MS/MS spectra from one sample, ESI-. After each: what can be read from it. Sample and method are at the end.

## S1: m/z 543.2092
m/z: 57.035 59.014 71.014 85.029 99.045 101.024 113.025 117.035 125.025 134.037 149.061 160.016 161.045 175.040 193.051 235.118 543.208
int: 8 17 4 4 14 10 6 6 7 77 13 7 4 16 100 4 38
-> Tentative formulas, best first: C25H35O13- 0.85. Under C25H35O13-: main product ions: 193.051 C10H9O4-, 175.040 C10H7O3-, 149.061 C9H9O2-, 125.025 C6H5O3-, 117.035 C8H5O-, 113.025 C5H5O3-, 101.024 C4H5O3-, 99.045 C5H7O2-, 71.014 C3H3O2-, 59.014 C2H3O2-, 57.035 C3H5O-. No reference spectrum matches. Collision energy 27.5.

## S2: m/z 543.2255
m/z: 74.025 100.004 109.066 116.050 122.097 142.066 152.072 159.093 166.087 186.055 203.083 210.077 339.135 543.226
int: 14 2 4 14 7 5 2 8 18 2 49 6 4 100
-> Fragments with one fitting formula: 159.093 C10H11N2-, 142.066 C10H8N-, 122.097 C8H12N-, 116.050 C8H6N-, 109.066 C7H9O-, 74.025 C2H4NO2-. Formula: undetermined. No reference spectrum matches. Collision energy 27.5.

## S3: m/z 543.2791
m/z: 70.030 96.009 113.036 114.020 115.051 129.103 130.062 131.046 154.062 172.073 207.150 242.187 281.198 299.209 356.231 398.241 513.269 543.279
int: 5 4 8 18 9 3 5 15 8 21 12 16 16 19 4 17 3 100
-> Mass differences fit CH2O to 513.269. Fragments with one fitting formula: 172.073 C6H10N3O3-, 154.062 C6H8N3O2-, 129.103 C6H13N2O-, 115.051 C4H7N2O2-, 114.020 C4H4NO3-, 113.036 C4H5N2O2-, 96.009 C4H2NO2-, 70.030 C3H4NO-. Formula: undetermined. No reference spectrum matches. Collision energy 27.5.

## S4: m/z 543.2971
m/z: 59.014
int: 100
label: [C2H3O2-]
-> Tentative composition C32H39N4O4-. Collision energy 27.5.

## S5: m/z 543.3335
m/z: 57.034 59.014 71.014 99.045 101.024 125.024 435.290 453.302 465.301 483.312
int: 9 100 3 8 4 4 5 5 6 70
label: [C3H5O-] [C2H3O2-] - [C5H7O2-] [C4H5O3-] [C6H5O3-] [C29H39O3-] [C29H41O4-] [C30H41O4-] [C30H43O5-]
-> Tentative composition C32H47O7-. Collision energy 27.5.

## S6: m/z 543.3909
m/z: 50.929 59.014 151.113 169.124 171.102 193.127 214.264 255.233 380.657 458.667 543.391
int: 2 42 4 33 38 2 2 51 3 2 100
label: - [C2H3O2-] [C10H15O-] [C10H17O2-] [C9H15O3-] - - [C16H31O2-] - - [C30H55O8- precursor]
-> Tentative composition C30H55O8-. Collision energy 27.5.

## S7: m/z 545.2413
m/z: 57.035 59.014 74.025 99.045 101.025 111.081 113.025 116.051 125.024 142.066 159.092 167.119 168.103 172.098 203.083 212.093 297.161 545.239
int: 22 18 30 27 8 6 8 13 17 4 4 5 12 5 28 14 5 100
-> Fragments with one fitting formula: 142.066 C10H8N-, 125.024 C6H5O3-, 116.051 C8H6N-, 113.025 C5H5O3-, 111.081 C7H11O-, 101.025 C4H5O3-, 99.045 C5H7O2-, 74.025 C2H4NO2-, 59.014 C2H3O2-, 57.035 C3H5O-. Formula: undetermined. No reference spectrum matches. Collision energy 27.5.

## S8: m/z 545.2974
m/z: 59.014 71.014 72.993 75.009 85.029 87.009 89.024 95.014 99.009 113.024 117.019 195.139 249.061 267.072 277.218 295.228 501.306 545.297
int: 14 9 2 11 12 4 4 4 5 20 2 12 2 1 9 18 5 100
label: [C2H3O2-] [C3H3O2-] [C2HO3-] [C2H3O3-] [C4H5O2-] [C3H3O3-] [C3H5O3-] [C5H3O2-] [C4H3O3-] [C5H5O3-] [C4H5O4-] [C12H19O2-] [C9H13O8-] [C9H15O9-] [C18H29O2-] [C18H31O3-] - [C27H45O11- precursor]
-> Ion C27H45O11-, likely [M-H]- of C27H46O11; structure open. Collision energy 27.5.

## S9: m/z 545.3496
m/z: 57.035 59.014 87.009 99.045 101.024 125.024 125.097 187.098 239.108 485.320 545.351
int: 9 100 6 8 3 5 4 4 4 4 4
label: [C3H5O-] [C2H3O2-] [C3H3O3-] [C5H7O2-] - [C6H5O3-] [C8H13O-] [C9H15O4-] [C16H15O2-] - [C32H49O7- precursor]
-> Ion C32H49O7-, likely [M-H]- of C32H50O7; structure open. Collision energy 27.5.

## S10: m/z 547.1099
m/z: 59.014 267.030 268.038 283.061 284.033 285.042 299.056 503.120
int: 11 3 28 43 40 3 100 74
label: [C2H3O2-] - [C15H8O5-•] [C16H11O5-] [C15H8O6-•] - [C16H11O6-] [C24H23O12-]
-> Likely Chrysoeriol 7-O-(6''-malonyl-glucoside), COc1cc(-c2cc(=O)c3c(O)cc(OC4OC(COC(=O)CC(=O)O)C(O)C(O)C4O)cc3o2)ccc1O or a close isomer (C25H24O14, [M-H]-). Collision energy 27.5.

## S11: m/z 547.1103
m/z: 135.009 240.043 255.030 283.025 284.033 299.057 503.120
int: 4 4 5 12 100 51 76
label: - - - - [C15H8O6-•] [C16H11O6-] [C24H23O12-]
-> Likely Chrysoeriol 7-O-(6''-malonyl-glucoside), COc1cc(-c2cc(=O)c3c(O)cc(OC4OC(COC(=O)CC(=O)O)C(O)C(O)C4O)cc3o2)ccc1O or a close isomer (C25H24O14, [M-H]-). Collision energy 27.5.

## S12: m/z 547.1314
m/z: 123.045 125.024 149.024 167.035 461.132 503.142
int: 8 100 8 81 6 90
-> Mass differences fit CO2 to 503.142. Tentative formulas, best first: C22H27O16- 0.77. Top candidate: [M-H]- of C22H28O16. Under C22H27O16-: assigned ions: 503.142 C21H27O14-, 461.132 C19H25O13-, 167.035 C8H7O4-, 149.024 C8H5O3-, 125.024 C6H5O3-, 123.045 C7H7O2-. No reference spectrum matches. Collision energy 27.5.

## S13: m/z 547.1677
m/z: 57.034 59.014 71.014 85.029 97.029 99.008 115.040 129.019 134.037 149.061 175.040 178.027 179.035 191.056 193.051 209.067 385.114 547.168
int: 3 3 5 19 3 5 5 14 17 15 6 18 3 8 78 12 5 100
label: - - [C3H3O2-] [C4H5O2-] - [C4H3O3-] [C5H7O3-] [C5H5O4-] [C8H6O2-•] [C9H9O2-] [C10H7O3-] [C9H6O4-•] - [C7H11O6-] [C10H9O4-] [C7H13O7-] [C17H21O10-] [C23H31O15- precursor]
-> Tentative composition C23H31O15-. Collision energy 27.5.

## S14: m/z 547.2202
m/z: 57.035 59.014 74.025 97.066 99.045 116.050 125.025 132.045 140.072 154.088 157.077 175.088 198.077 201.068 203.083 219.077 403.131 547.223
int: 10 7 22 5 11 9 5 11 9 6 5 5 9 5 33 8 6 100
label: [C3H5O-] [C2H3O2-] [C2H4NO2-] [C6H9O-] [C5H7O2-] [C8H6N-] [C6H5O3-] [C8H6NO-] [C7H10NO2-] [C8H12NO2-] [C10H9N2-] [C10H11N2O-] [C9H12NO4-] [C11H9N2O2-] [C11H11N2O2-] [C11H11N2O3-] [C23H19N2O5-] [C29H31N4O7- precursor]
-> Tentative composition C29H31N4O7-. Collision energy 27.5.

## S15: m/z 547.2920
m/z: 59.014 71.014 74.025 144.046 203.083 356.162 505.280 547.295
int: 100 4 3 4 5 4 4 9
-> Fragments with one fitting formula: 59.014 C2H3O2-. Tentative formulas, best first: C31H39N4O5- 0.16. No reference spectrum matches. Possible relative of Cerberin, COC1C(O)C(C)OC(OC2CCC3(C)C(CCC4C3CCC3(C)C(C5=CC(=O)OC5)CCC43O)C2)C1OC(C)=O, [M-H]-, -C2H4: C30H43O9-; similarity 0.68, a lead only. Collision energy 27.5.

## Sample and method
Organism listed for the study: Astragalus membranaceus
Instrument: Q Exactive
Title: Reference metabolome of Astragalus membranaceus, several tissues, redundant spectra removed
